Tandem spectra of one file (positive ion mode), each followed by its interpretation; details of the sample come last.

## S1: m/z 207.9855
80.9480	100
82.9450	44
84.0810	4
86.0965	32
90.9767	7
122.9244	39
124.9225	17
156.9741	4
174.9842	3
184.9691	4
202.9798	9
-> Likely inorganic or metal-containing ion. Estimated probability 0.80. It comes off at 0.2 min.

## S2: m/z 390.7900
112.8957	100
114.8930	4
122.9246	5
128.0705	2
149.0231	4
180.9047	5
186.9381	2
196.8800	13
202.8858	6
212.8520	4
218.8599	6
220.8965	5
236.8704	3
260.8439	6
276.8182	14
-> Likely inorganic or metal-containing ion. Estimated probability 0.65. It comes off at 0.3 min.

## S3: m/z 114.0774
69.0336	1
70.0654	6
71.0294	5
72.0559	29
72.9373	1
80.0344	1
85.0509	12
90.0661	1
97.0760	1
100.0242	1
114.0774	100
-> Tentative composition C3H8N5+. Estimated probability 0.51. It comes off at 0.3 min.

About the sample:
Organism: Homo sapiens
Instrument: Q Exactive
Sample: material: saliva; extract: 80% methanol; time: 16:00 h
Project: SEED - Saliva Dataset
Keywords: saliva, human, SEED
Repository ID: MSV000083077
